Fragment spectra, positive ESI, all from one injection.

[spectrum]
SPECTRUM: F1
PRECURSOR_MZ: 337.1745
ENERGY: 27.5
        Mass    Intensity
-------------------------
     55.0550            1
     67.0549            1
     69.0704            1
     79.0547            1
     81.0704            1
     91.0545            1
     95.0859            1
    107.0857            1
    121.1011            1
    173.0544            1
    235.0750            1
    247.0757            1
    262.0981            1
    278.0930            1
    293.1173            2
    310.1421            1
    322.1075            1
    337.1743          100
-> Low-mass fragments fit 121.1011 C9H13+, 107.0857 C8H11+, 95.0859 C7H11+, 91.0545 C7H7+, 81.0704 C6H9+, 79.0547 C6H7+, 69.0704 C5H9+, 67.0549 C5H7+, 55.0550 C4H7+. Commonly read as 91.0545 (benzyl or tropylium), though other structures fit. No confident formula. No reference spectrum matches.

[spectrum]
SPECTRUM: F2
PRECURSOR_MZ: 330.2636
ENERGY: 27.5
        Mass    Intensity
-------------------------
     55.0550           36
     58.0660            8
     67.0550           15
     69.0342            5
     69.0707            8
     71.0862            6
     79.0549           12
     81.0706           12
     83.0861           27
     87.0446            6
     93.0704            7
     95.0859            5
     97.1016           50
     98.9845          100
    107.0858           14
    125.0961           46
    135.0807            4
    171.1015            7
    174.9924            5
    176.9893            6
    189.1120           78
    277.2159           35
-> Likely formula C18H32O4 ([M+NH4]+, ion C18H36NO4+). Estimated probability 0.92.
Peak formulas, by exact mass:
  277.2159: C18H29O2+ loss of 2 H2O + NH3
  189.1120: C9H17O4+ loss of C9H19N
  171.1015: C9H15O3+ loss of C9H21NO
  135.0807: C9H11O+ loss of C9H25NO3
  125.0961: C8H13O+
  107.0858: C8H11+
  97.1016: C7H13+
  95.0859: C7H11+
  93.0704: C7H9+
  87.0446: C4H7O2+
  83.0861: C6H11+
  81.0706: C6H9+
  79.0549: C6H7+
  71.0862: C5H11+
  69.0707: C5H9+
  69.0342: C4H5O+
  67.0550: C5H7+
  55.0550: C4H7+

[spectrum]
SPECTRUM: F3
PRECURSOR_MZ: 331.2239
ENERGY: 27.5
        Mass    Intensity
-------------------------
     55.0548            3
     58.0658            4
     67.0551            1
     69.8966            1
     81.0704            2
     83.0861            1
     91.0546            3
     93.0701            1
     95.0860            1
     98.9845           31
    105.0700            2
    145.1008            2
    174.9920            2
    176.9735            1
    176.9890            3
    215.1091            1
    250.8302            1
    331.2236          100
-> Low-mass fragments fit 105.0700 C8H9+, 91.0546 C7H7+, 81.0704 C6H9+, 58.0658 C3H8N+, 55.0548 C4H7+. No confident formula. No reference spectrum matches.

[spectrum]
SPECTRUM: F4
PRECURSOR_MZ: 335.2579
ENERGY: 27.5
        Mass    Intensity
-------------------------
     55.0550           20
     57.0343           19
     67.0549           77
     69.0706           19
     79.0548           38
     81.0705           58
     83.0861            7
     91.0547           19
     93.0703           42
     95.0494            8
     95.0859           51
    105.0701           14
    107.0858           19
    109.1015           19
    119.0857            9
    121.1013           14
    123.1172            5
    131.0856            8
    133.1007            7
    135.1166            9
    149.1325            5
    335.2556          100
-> Tentative formulas, best first: C21H35O3+ (score 0.86, explains 90%). Assuming C21H35O3+: assigned ions: 149.1325 C11H17+, 135.1166 C10H15+, 133.1007 C10H13+, 131.0856 C10H11+, 123.1172 C9H15+, 121.1013 C9H13+, 119.0857 C9H11+, 109.1015 C8H13+, 107.0858 C8H11+, 105.0701 C8H9+, 95.0859 C7H11+, 95.0494 C6H7O+, 93.0703 C7H9+, 91.0547 C7H7+, 83.0861 C6H11+, 81.0705 C6H9+, 79.0548 C6H7+, 69.0706 C5H9+, 67.0549 C5H7+, 57.0343 C3H5O+, 55.0550 C4H7+. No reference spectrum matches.

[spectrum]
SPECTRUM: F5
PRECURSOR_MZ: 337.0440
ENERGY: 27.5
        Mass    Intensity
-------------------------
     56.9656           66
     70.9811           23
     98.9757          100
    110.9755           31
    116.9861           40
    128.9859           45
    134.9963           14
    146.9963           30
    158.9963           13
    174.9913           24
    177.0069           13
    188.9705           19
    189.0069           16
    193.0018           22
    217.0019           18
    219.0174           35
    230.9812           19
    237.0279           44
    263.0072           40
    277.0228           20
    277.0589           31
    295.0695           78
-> Reads as calcium adduct ion (CaC10H17O10+). Estimated probability 0.92.

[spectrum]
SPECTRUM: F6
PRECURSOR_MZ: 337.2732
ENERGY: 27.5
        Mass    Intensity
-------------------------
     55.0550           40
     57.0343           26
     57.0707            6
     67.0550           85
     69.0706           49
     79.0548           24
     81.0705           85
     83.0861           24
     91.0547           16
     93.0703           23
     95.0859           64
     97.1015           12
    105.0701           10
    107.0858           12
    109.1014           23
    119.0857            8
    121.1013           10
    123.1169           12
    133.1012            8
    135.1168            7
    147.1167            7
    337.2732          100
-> Probably MG 18:2, C21H38O4, as [M+H-H2O]+. Estimated probability 0.70.
Peak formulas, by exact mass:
  337.2732: C21H37O3+ precursor
  147.1167: C11H15+ loss of C10H22O3
  135.1168: C10H15+
  133.1012: C10H13+
  123.1169: C9H15+
  121.1013: C9H13+
  119.0857: C9H11+
  109.1014: C8H13+
  107.0858: C8H11+
  105.0701: C8H9+
  97.1015: C7H13+
  95.0859: C7H11+
  93.0703: C7H9+
  91.0547: C7H7+
  83.0861: C6H11+
  81.0705: C6H9+
  79.0548: C6H7+
  69.0706: C5H9+
  67.0550: C5H7+
  57.0707: C4H9+
  57.0343: C3H5O+
  55.0550: C4H7+

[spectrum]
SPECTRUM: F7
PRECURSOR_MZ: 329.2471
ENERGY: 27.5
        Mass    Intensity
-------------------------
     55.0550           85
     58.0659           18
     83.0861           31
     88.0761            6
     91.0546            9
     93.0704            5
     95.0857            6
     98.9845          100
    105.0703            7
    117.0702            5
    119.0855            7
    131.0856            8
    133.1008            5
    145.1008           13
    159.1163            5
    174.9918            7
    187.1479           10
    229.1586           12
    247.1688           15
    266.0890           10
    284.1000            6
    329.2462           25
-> Ion formula C22H33O2+; adduct and structure open. Estimated probability 0.99.
Peak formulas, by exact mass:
  329.2462: C22H33O2+ precursor
  247.1688: C16H23O2+ loss of C6H10
  229.1586: C16H21O+ loss of C6H12O
  187.1479: C14H19+ loss of C8H14O2
  159.1163: C12H15+ loss of C10H18O2
  145.1008: C11H13+ loss of C11H20O2
  133.1008: C10H13+ loss of C12H20O2
  131.0856: C10H11+ loss of C12H22O2
  119.0855: C9H11+
  117.0702: C9H9+
  105.0703: C8H9+
  95.0857: C7H11+
  93.0704: C7H9+
  91.0546: C7H7+
  83.0861: C6H11+
  55.0550: C4H7+

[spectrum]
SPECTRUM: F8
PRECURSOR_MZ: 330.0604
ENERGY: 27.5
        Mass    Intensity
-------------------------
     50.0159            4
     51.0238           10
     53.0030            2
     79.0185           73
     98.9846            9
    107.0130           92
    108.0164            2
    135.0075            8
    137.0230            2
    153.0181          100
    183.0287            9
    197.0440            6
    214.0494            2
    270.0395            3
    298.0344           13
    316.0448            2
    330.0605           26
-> Losses from the precursor: CH4O to 298.0344. Low-mass fragments fit 79.0185 C5H3O+. No confident formula. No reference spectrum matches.

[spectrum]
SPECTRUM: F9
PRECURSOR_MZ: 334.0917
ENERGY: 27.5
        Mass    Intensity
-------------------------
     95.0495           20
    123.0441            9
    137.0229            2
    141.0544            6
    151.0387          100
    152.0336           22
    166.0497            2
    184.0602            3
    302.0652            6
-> Likely formula C16H15NO7 ([M+H]+, ion C16H16NO7+). Estimated probability 0.77.
Structure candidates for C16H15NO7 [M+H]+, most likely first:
  COC(=O)c1cc(O)c(O)cc1NC(=O)c1cc(O)ccc1OC (0.08)
  COC(=O)c1cc(O)c(NC(=O)c2cc(O)ccc2OC)c(O)c1 (in silico) (0.04)
  COc1ccc(C(=O)Nc2cc(OC)c(O)cc2C(=O)O)c(O)c1 (in silico) (0.03)
  other (0.85)
Peak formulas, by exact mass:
  302.0652: C15H12NO6+ loss of CH4O
  152.0336: C7H6NO3+ loss of C9H10O4
  151.0387: C8H7O3+ loss of C8H9NO4
  141.0544: C7H9O3+ loss of C9H7NO4
  123.0441: C7H7O2+
  95.0495: C6H7O+

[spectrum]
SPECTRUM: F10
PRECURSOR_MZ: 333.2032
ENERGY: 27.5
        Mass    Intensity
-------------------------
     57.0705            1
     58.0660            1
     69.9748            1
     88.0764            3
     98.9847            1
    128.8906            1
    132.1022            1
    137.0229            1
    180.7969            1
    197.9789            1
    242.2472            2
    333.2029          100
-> Low-mass fragments fit 132.1022 C6H14NO2+, 88.0764 C4H10NO+, 57.0705 C4H9+. No confident formula. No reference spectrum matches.

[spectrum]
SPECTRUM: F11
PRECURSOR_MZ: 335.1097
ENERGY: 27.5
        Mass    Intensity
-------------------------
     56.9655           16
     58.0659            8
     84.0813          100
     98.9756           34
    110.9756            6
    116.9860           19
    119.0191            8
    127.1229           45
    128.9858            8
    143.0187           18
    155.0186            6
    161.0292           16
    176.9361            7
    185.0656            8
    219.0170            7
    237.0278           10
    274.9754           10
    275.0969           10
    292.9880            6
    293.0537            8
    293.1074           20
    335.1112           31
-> Low-mass fragments fit 127.1229 C7H15N2+, 84.0813 C5H10N+. Commonly read as 84.0813 (lysine or pipecolate immonium), though other structures fit. No confident formula. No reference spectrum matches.

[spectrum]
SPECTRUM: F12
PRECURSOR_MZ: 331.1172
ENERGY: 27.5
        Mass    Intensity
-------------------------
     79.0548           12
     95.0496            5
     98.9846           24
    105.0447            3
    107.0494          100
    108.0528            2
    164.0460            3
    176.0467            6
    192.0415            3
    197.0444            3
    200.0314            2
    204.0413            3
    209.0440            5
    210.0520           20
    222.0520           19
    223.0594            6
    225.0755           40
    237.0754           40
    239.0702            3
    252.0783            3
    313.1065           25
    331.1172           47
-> Tentatively COc1cc2c(c(O)c1OC)C(=O)C(Cc1ccccc1O)CO2 or a related isomer (C18H18O6, [M+H]+). Likely class: Homoisoflavonoids. Estimated probability 0.52.
Structure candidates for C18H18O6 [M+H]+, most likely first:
  COc1cc2c(c(O)c1OC)C(=O)C(Cc1ccccc1O)CO2 (0.26)
  other (0.74)
Peak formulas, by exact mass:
  331.1172: C18H19O6+ precursor
  313.1065: C18H17O5+ loss of H2O
  237.0754: C12H13O5+ loss of C6H6O
  225.0755: C11H13O5+ loss of C7H6O
  223.0594: C11H11O5+ loss of C7H8O
  222.0520: C11H10O5+•
  210.0520: C10H10O5+•
  209.0440: C10H9O5+ loss of C8H10O
  107.0494: C7H7O+
  95.0496: C6H7O+
  79.0548: C6H7+

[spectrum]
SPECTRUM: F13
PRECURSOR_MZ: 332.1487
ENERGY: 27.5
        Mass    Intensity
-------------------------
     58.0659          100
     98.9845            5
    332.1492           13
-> Ion formula probably C18H22NO5+. Estimated probability 0.50.
Peak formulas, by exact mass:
  332.1492: C18H22NO5+ precursor
  58.0659: C3H8N+

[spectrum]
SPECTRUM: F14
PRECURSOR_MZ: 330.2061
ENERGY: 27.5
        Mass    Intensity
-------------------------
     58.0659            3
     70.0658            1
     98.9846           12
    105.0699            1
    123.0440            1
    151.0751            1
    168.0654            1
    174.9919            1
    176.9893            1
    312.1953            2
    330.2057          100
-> Ion formula probably C20H28NO3+.

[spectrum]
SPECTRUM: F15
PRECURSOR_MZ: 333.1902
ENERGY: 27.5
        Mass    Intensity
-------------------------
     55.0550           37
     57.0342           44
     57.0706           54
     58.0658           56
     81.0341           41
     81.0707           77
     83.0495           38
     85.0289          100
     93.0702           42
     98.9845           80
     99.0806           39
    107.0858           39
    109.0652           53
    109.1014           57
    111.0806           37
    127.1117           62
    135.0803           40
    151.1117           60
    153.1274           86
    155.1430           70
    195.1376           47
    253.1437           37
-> Likely formula C16H28O7 ([M+H]+, ion C16H29O7+). Estimated probability 0.85.
Peak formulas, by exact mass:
  253.1437: C14H21O4+ loss of C2H8O3
  195.1376: C12H19O2+ loss of C4H10O5
  155.1430: C10H19O+ loss of C6H10O6
  153.1274: C10H17O+ loss of C6H12O6
  151.1117: C10H15O+ loss of C6H14O6
  135.0803: C9H11O+ loss of C7H18O6
  127.1117: C8H15O+
  111.0806: C7H11O+
  109.1014: C8H13+
  109.0652: C7H9O+
  107.0858: C8H11+
  99.0806: C6H11O+
  93.0702: C7H9+
  85.0289: C4H5O2+
  83.0495: C5H7O+
  81.0707: C6H9+
  81.0341: C5H5O+
  57.0706: C4H9+
  57.0342: C3H5O+
  55.0550: C4H7+

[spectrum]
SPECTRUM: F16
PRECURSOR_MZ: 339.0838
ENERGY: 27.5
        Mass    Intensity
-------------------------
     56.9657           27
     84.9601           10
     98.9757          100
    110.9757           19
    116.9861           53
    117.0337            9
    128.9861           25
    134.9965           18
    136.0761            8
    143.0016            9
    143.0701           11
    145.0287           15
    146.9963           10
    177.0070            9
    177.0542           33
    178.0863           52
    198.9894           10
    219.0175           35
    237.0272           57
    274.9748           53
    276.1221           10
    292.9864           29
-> Low-mass fragments fit 136.0761 C8H10NO+. No confident formula. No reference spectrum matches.

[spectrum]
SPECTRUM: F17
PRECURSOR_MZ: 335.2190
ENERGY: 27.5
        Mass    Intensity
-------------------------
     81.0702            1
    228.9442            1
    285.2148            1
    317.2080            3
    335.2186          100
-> Likely formula C18H32O4 ([M+Na]+, ion C18H32NaO4+). Estimated probability 0.73.
Peak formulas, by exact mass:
  335.2186: C18H32NaO4+ precursor
  317.2080: C18H30NaO3+ loss of H2O
  81.0702: C6H9+

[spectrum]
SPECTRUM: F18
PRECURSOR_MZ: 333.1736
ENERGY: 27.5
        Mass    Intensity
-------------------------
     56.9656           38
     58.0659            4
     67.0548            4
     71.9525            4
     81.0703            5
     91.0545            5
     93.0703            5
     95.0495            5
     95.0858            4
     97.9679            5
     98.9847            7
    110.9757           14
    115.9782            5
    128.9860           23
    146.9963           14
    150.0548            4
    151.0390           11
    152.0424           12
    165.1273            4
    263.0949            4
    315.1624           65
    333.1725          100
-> Reads as calcium adduct ion (CaC18H29O3+). Estimated probability 0.52.

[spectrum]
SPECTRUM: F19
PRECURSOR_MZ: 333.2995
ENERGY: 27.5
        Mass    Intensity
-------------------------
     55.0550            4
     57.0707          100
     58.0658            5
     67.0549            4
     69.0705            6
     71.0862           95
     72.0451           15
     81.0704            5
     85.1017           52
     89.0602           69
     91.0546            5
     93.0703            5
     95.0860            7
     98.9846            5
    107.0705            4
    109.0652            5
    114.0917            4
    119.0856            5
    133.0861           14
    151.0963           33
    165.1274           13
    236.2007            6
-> Tentatively 2-[2-(2-tridecoxyethoxy)ethoxy]ethanol, CCCCCCCCCCCCCOCCOCCOCCO or a related isomer (C19H40O4, [M+H]+). Likely class: Organooxygen compounds. Estimated probability 0.54.
Structure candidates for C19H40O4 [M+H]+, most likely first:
  2-[2-(2-tridecoxyethoxy)ethoxy]ethanol, CCCCCCCCCCCCCOCCOCCOCCO (0.54)
  2-[2-[2-(11-methyldodecoxy)ethoxy]ethoxy]ethanol, CC(C)CCCCCCCCCCOCCOCCOCCO (0.06)
  other (0.40)
Peak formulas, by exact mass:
  165.1274: C11H17O+ loss of C8H24O3
  151.0963: C6H15O4+ loss of C13H26
  119.0856: C9H11+
  109.0652: C7H9O+
  107.0705: C4H11O3+
  95.0860: C7H11+
  93.0703: C7H9+
  91.0546: C7H7+
  85.1017: C6H13+
  81.0704: C6H9+
  71.0862: C5H11+
  69.0705: C5H9+
  67.0549: C5H7+
  57.0707: C4H9+

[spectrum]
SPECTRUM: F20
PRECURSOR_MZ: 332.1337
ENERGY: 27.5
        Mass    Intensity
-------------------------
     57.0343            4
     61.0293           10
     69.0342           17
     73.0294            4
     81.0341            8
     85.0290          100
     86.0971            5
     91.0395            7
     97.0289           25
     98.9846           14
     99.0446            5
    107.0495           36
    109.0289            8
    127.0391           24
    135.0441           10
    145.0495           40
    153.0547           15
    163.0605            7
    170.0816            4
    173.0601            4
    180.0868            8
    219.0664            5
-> Tentatively O=C(O)Cc1ccc(OC2OC(CO)C(O)C(O)C2O)cc1 or a related isomer (C14H18O8, [M+NH4]+). Likely class: Organooxygen compounds. Estimated probability 0.50.
Structure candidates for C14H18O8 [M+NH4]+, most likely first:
  O=C(O)Cc1ccc(OC2OC(CO)C(O)C(O)C2O)cc1 (0.25)
  O=C(Cc1ccc(O)cc1)OC1OC(CO)C(O)C(O)C1O (in silico) (0.05)
  2-Hydroxyphenylacetic acid O-b-glucoside, O=C(O)Cc1ccccc1OC1OC(CO)C(O)C(O)C1O (0.04)
  Mandelic acid O-Glucopyranoside, O=C(O)C(OC1OC(CO)C(O)C(O)C1O)c1ccccc1 (0.04)
  other (0.62)
Peak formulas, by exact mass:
  219.0664: C12H11O4+ loss of C2H11NO4
  180.0868: C6H14NO5+ loss of C8H8O3
  170.0816: C8H12NO3+ loss of C6H10O5
  163.0605: C6H11O5+ loss of C8H11NO3
  153.0547: C8H9O3+ loss of C6H13NO5
  145.0495: C6H9O4+ loss of C8H13NO4
  135.0441: C8H7O2+ loss of C6H15NO6
  127.0391: C6H7O3+
  109.0289: C6H5O2+
  107.0495: C7H7O+
  99.0446: C5H7O2+
  97.0289: C5H5O2+
  91.0395: C3H7O3+
  85.0290: C4H5O2+
  81.0341: C5H5O+
  73.0294: C3H5O2+
  69.0342: C4H5O+
  61.0293: C2H5O2+
  57.0343: C3H5O+

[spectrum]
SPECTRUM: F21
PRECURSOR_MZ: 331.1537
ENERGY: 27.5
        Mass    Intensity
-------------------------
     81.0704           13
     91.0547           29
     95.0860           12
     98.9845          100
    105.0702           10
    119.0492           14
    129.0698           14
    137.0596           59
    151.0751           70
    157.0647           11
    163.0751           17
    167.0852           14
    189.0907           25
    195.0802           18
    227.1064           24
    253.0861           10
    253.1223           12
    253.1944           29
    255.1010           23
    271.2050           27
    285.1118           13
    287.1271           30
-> Likely formula C19H22O5 ([M+H]+, ion C19H23O5+). Estimated probability 0.83.
Peak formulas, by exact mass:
  287.1271: C17H19O4+ loss of C2H4O
  285.1118: C17H17O4+ loss of C2H6O
  255.1010: C16H15O3+ loss of C3H8O2
  253.1223: C17H17O2+ loss of C2H6O3
  253.0861: C16H13O3+ loss of C3H10O2
  227.1064: C15H15O2+ loss of C4H8O3
  195.0802: C14H11O+ loss of C5H12O4
  189.0907: C12H13O2+ loss of C7H10O3
  167.0852: C13H11+ loss of C6H12O5
  163.0751: C10H11O2+ loss of C9H12O3
  157.0647: C11H9O+ loss of C8H14O4
  151.0751: C9H11O2+ loss of C10H12O3
  137.0596: C8H9O2+ loss of C11H14O3
  129.0698: C10H9+
  119.0492: C8H7O+
  105.0702: C8H9+
  95.0860: C7H11+
  91.0547: C7H7+
  81.0704: C6H9+

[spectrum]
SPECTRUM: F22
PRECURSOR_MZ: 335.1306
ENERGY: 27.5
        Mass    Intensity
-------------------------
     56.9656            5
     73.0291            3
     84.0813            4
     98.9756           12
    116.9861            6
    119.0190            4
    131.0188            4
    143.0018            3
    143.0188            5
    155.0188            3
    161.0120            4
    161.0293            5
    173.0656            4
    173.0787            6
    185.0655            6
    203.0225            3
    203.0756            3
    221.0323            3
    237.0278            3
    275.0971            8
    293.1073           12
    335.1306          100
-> Losses from the precursor: C6H10O5 to 173.0787. Low-mass fragments fit 84.0813 C5H10N+, 73.0291 C3H5O2+. Commonly read as 84.0813 (lysine or pipecolate immonium), though other structures fit. No confident formula. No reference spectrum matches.

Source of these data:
Study organism: Aconitum carmichaelii
Instrument: Q Exactive
Data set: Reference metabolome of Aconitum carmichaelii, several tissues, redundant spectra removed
